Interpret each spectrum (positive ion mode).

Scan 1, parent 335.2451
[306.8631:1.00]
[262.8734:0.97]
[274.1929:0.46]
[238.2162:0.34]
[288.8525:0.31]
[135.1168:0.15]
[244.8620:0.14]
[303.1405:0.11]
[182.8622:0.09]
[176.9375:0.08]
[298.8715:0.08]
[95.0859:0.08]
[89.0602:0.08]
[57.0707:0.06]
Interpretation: Fragments with one fitting formula: 135.1168 C10H15+, 95.0859 C7H11+, 89.0602 C4H9O2+. No formula scored well. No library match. Observed at 2975 s.

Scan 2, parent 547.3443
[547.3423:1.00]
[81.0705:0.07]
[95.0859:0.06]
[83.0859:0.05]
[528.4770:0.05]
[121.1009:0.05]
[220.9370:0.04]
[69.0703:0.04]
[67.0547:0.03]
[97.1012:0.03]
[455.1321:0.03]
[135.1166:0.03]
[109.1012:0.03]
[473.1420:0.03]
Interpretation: Fragments with one fitting formula: 135.1166 C10H15+, 121.1009 C9H13+, 109.1012 C8H13+, 97.1012 C7H13+, 95.0859 C7H11+, 83.0859 C6H11+, 81.0705 C6H9+, 69.0703 C5H9+, 67.0547 C5H7+. No formula scored well. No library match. Observed at 2970 s.

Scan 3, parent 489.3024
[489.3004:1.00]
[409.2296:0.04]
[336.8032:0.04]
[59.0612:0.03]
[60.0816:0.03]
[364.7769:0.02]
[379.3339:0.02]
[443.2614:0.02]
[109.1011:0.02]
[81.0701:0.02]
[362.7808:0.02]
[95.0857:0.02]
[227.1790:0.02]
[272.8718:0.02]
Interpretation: Losses from the precursor: C2H6O to 443.2614. Fragments with one fitting formula: 109.1011 C8H13+, 95.0857 C7H11+, 81.0701 C6H9+. No formula scored well. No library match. Observed at 2999 s.

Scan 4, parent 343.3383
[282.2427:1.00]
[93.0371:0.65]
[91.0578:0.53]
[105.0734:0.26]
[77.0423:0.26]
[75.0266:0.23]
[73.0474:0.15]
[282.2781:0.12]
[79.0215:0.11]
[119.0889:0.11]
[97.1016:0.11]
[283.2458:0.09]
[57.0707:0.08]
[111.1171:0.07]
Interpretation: Fragments with one fitting formula: 111.1171 C8H15+, 97.1016 C7H13+. No formula scored well. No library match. Observed at 3003 s.

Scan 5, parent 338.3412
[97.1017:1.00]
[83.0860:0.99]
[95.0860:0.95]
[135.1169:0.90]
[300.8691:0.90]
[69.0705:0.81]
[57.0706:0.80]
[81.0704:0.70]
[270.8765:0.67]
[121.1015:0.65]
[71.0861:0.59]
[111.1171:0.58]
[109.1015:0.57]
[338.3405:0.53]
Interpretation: Formula candidates: C22H44NO+ 0.82. The first would be C22H43NO as [M+H]+. If C22H44NO+: fragments: 135.1169 C10H15+, 121.1015 C9H13+, 111.1171 C8H15+, 109.1015 C8H13+, 97.1017 C7H13+, 95.0860 C7H11+, 83.0860 C6H11+, 81.0704 C6H9+, 71.0861 C5H11+, 69.0705 C5H9+, 57.0706 C4H9+. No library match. Observed at 2992 s.

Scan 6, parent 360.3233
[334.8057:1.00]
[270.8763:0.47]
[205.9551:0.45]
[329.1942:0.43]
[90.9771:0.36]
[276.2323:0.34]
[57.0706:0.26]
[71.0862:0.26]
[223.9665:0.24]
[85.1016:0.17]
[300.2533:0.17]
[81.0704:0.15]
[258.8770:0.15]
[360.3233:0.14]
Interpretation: Composition C22H43NNaO+; not identified further. This ion alone may not settle the call. Observed at 2977 s.

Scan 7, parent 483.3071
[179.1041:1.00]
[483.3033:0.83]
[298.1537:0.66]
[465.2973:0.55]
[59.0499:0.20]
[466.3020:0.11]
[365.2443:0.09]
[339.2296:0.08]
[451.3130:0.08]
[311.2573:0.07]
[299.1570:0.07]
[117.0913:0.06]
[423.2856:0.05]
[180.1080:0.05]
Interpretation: Losses from the precursor: H2O to 465.2973. Fragments with one fitting formula: 117.0913 C6H13O2+, 59.0499 C3H7O+. No formula scored well. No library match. Observed at 3002 s.

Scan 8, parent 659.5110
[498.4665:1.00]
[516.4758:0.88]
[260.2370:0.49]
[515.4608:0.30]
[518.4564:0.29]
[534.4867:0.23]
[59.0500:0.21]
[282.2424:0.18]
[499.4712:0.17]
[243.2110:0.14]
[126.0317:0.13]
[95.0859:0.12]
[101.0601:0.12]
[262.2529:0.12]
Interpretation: Fragments with one fitting formula: 101.0601 C5H9O2+, 95.0859 C7H11+. No formula scored well. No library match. Observed at 2998 s.

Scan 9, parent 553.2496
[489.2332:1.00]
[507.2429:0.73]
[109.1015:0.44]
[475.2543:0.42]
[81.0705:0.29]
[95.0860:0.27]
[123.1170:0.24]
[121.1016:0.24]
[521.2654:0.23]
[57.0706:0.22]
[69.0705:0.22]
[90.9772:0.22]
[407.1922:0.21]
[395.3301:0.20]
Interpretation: Losses from the precursor: C6H10O4 to 407.1922. Fragments with one fitting formula: 123.1170 C9H15+, 121.1016 C9H13+, 109.1015 C8H13+, 95.0860 C7H11+, 81.0705 C6H9+, 69.0705 C5H9+, 57.0706 C4H9+. No formula scored well. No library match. Observed at 2996 s.

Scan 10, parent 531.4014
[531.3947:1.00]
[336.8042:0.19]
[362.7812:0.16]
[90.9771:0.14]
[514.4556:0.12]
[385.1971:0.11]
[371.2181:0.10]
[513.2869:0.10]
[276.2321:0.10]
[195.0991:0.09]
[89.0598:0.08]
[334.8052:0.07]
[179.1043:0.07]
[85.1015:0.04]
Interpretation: Fragments with one fitting formula: 89.0598 C4H9O2+, 85.1015 C6H13+. No formula scored well. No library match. Observed at 3004 s.

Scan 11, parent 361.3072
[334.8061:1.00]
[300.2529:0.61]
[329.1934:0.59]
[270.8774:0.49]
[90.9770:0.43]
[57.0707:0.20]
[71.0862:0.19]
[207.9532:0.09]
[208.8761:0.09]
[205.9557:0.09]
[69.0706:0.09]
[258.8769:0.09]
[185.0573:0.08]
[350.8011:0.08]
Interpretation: Composition C22H42NaO2+; not identified further. This ion alone may not settle the call. Much of the strong signal is not assigned to this ion. Observed at 2998 s.

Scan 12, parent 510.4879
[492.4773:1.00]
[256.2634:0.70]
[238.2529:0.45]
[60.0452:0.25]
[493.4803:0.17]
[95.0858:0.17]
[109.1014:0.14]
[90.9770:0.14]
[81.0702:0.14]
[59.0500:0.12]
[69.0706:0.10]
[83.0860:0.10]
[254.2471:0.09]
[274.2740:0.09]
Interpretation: Tentatively the lipid Cer 32:1;O2 (C32H63NO3, [M+H]+). Observed at 2993 s.
Peak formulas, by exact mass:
- 59.0500 C3H7O+
- 60.0452 C2H6NO+
- 69.0706 C5H9+
- 81.0702 C6H9+
- 83.0860 C6H11+
- 95.0858 C7H11+
- 109.1014 C8H13+
- 238.2529 C16H32N+
- 256.2634 C16H34NO+
- 274.2740 C16H36NO2+
- 492.4773 C32H62NO2+ loss of H2O

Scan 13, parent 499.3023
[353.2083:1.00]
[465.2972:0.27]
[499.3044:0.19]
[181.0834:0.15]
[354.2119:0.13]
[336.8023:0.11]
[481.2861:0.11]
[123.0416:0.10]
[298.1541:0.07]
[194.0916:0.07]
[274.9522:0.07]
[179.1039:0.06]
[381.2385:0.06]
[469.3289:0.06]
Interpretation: Ion formula probably C28H44NaO6+. Observed at 2994 s.
Peak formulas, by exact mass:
- 123.0416 C5H8NaO2+
- 179.1039 C9H16NaO2+
- 181.0834 C8H14NaO3+
- 353.2083 C21H30NaO3+ loss of C7H14O3
- 499.3044 precursor

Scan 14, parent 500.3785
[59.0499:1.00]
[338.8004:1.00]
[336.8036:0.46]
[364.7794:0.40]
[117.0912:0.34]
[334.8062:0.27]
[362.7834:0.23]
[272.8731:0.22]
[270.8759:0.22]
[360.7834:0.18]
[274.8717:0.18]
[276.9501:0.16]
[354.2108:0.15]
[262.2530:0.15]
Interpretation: Ion formula probably C24H54NO9+. This scan alone may not settle the call. Much of the strong signal is not assigned to this ion. Observed at 2984 s.

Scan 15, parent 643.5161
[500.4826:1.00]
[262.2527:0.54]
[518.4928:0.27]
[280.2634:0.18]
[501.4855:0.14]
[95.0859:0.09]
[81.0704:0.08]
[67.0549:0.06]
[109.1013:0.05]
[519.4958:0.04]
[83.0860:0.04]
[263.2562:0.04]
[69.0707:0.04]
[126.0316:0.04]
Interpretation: [M+H]+ of C36H71N2O5P; a weak lead is CCCCCCCCCC=CCCC=CC(O)C(COP(=O)(O)CCN)NC(=O)CCCCCCCCCCCCCCC or something close to it. Likely class: Sphingolipids. Observed at 2999 s.
Candidates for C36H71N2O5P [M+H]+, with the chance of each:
- CCCCCCCCCC=CCCC=CC(O)C(COP(=O)(O)CCN)NC(=O)CCCCCCCCCCCCCCC (38%)
- something else (62%)
Peak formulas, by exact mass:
- 67.0549 C5H7+
- 69.0707 C5H9+
- 81.0704 C6H9+
- 83.0860 C6H11+
- 95.0859 C7H11+
- 109.1013 C8H13+
- 262.2527 C18H32N+
- 280.2634 C18H34NO+
- 500.4826 C34H62NO+ loss of C2H10NO4P
- 518.4928 C34H64NO2+ loss of C2H8NO3P

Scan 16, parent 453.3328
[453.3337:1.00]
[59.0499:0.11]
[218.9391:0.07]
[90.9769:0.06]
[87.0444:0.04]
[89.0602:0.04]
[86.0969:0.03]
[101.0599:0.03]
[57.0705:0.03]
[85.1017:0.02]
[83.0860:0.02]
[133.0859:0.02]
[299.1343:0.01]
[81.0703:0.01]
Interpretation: Fragments with one fitting formula: 101.0599 C5H9O2+, 89.0602 C4H9O2+, 87.0444 C4H7O2+, 86.0969 C5H12N+, 85.1017 C6H13+, 83.0860 C6H11+, 81.0703 C6H9+, 59.0499 C3H7O+, 57.0705 C4H9+. No formula scored well. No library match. Observed at 2983 s.

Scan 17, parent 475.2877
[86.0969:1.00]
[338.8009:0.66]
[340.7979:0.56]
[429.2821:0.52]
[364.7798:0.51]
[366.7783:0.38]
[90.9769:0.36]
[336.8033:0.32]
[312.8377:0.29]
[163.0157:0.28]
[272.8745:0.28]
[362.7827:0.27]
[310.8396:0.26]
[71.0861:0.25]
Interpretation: Fragments with one fitting formula: 86.0969 C5H12N+, 71.0861 C5H11+. No formula scored well. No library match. Observed at 2976 s.

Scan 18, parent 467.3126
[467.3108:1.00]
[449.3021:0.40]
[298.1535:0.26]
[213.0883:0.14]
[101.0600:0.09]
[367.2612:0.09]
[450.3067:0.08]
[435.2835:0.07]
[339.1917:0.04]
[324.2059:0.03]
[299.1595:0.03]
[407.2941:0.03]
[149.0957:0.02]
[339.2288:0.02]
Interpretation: Formula candidates: C25H43N2O6+ 0.52. The first would be C25H42N2O6 as [M+H]+. If C25H43N2O6+: peaks explained: 449.3021 C25H41N2O5+, 367.2612 C20H35N2O4+, 339.2288 C18H31N2O4+, 339.1917 C17H27N2O5+, 213.0883 C9H13N2O4+, 149.0957 C10H13O+, 101.0600 C5H9O2+. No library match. Observed at 2988 s.

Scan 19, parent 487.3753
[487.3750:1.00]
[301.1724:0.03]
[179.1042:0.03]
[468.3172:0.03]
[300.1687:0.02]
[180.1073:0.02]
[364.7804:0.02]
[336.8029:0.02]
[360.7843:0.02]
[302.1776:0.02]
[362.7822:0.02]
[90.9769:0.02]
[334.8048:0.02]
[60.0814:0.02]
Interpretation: Fragments with one fitting formula: 60.0814 C3H10N+. No formula scored well. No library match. Observed at 2995 s.

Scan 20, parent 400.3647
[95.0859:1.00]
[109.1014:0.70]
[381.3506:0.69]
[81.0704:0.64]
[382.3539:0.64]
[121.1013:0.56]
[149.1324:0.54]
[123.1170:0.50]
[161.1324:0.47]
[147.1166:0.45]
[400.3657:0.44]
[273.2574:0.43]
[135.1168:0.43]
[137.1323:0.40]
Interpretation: Fragments with one fitting formula: 161.1324 C12H17+, 149.1324 C11H17+, 137.1323 C10H17+, 135.1168 C10H15+, 123.1170 C9H15+, 121.1013 C9H13+, 109.1014 C8H13+, 95.0859 C7H11+, 81.0704 C6H9+. No formula scored well. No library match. Observed at 3002 s.

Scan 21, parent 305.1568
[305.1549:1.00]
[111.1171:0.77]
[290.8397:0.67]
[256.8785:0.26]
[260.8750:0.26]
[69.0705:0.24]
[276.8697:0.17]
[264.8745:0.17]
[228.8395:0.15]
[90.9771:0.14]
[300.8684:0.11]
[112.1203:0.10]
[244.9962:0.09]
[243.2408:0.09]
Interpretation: Fragments with one fitting formula: 111.1171 C8H15+, 69.0705 C5H9+. No formula scored well. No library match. Observed at 2980 s.

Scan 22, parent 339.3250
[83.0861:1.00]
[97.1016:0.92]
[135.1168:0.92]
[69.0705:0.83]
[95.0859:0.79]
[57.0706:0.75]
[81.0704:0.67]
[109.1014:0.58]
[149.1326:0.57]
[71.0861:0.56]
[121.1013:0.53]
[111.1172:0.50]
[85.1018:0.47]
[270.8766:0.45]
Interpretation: [M+H-H2O]+ of C22H44O3; a weak lead is 8-hydroxydocosanoic acid, CCCCCCCCCCCCCCC(O)CCCCCCC(=O)O or something close to it. Likely class: Fatty Acyls. Observed at 2994 s.
Peak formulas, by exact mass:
- 57.0706 C4H9+
- 69.0705 C5H9+
- 71.0861 C5H11+
- 81.0704 C6H9+
- 83.0861 C6H11+
- 85.1018 C6H13+
- 95.0859 C7H11+
- 97.1016 C7H13+
- 109.1014 C8H13+
- 111.1172 C8H15+
- 121.1013 C9H13+
- 135.1168 C10H15+
- 149.1326 C11H17+ loss of C11H26O2

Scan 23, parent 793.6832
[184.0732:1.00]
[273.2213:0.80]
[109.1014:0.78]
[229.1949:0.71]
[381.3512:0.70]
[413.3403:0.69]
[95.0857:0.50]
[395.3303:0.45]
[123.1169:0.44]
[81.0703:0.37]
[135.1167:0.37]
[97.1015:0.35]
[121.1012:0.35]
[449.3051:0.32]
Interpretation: Fragments with one fitting formula: 135.1167 C10H15+, 123.1169 C9H15+, 121.1012 C9H13+, 109.1014 C8H13+, 97.1015 C7H13+, 95.0857 C7H11+, 81.0703 C6H9+. No formula scored well. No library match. Observed at 3000 s.

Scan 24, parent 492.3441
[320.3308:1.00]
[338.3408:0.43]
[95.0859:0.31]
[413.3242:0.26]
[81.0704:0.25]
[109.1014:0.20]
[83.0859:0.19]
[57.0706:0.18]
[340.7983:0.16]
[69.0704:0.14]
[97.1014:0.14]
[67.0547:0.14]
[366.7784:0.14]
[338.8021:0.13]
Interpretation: Composition C25H51NO6P+; not identified further. Observed at 2989 s.

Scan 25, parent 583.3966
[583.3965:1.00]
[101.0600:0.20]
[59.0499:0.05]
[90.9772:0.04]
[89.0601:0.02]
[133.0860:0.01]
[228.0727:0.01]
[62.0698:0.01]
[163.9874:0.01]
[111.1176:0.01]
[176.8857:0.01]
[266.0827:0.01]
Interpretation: Fragments with one fitting formula: 133.0860 C6H13O3+, 101.0600 C5H9O2+, 89.0601 C4H9O2+, 59.0499 C3H7O+. No formula scored well. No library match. Observed at 2981 s.

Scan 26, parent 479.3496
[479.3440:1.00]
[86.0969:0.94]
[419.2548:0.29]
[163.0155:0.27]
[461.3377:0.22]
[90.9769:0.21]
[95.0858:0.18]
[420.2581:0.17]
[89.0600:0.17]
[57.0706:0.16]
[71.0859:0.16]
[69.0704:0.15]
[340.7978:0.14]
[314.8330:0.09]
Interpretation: Fragments with one fitting formula: 95.0858 C7H11+, 89.0600 C4H9O2+, 86.0969 C5H12N+, 71.0859 C5H11+, 69.0704 C5H9+, 57.0706 C4H9+. No formula scored well. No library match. Observed at 2980 s.

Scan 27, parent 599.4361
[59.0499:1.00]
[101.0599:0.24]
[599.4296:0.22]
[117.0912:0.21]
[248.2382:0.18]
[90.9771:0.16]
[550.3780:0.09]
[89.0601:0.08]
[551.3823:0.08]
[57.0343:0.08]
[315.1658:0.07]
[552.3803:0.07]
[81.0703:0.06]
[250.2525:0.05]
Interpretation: [M+H]+ of C30H62O11; a weak lead is CC(O)COC(C)COC(C)COC(C)COC(C)COCC(C)OCC(C)OCC(C)OCC(C)OCC(C)O or something close to it. Likely class: Organooxygen compounds. Observed at 2979 s.
Candidates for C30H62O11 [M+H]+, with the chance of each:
- PPG (10), CC(O)COC(C)COC(C)COC(C)COC(C)COC(C)COC(C)COC(C)COC(C)COC(C)CO (30%)
- CC(O)COC(C)COC(C)COC(C)COC(C)COCC(C)OCC(C)OCC(C)OCC(C)OCC(C)O (13%)
- something else (57%)
Peak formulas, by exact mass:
- 57.0343 C3H5O+
- 59.0499 C3H7O+
- 81.0703 C6H9+
- 89.0601 C4H9O2+
- 101.0599 C5H9O2+
- 117.0912 C6H13O2+
- 315.1658 C12H27O9+
- 551.3823 C28H55O10+ loss of C2H8O

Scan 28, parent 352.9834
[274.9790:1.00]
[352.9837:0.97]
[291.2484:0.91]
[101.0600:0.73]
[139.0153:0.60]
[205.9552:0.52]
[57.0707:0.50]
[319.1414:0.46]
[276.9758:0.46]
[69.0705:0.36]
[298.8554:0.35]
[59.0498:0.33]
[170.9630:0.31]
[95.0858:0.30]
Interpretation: Fragments with one fitting formula: 101.0600 C5H9O2+, 95.0858 C7H11+, 69.0705 C5H9+, 59.0498 C3H7O+. No formula scored well. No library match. Observed at 2996 s.

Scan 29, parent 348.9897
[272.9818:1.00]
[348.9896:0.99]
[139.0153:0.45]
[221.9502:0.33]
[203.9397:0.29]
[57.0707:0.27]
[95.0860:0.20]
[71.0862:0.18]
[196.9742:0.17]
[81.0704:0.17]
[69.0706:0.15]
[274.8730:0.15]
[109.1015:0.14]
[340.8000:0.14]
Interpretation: [M+Na]+ of C9H18Cl3O4P; probably Tris(1-chloro-2-propyl)phosphate, CC(CCl)OP(=O)(OC(C)CCl)OC(C)CCl or a near isomer. Likely class: Organic phosphoric acids and derivatives. Observed at 2979 s.
Candidates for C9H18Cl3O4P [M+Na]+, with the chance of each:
- Tris(1-chloro-2-propyl)phosphate, CC(CCl)OP(=O)(OC(C)CCl)OC(C)CCl (30%)
- Tris(3-chloropropyl) phosphate, O=P(OCCCCl)(OCCCCl)OCCCCl (5%)
- bis(1-chloropropan-2-yl) 2-chloropropyl phosphate, CC(Cl)COP(=O)(OC(C)CCl)OC(C)CCl (4%)
- Tris(2-chloropropyl) phosphate, CC(Cl)COP(=O)(OCC(C)Cl)OCC(C)Cl (3%)
- something else (58%)
Peak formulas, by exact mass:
- 57.0707 C4H9+
- 69.0706 C5H9+
- 71.0862 C5H11+
- 81.0704 C6H9+
- 95.0860 C7H11+
- 109.1015 C8H13+
- 272.9818 C6H13Cl2NaO4P+ loss of C3H5Cl
- 348.9896 precursor

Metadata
Organism or sample type: Bathymodiolus azoricus
MS platform: Q Exactive
Preparation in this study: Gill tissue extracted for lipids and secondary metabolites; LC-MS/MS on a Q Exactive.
Material: gill tissue
Data set: Bathymodiolus comp
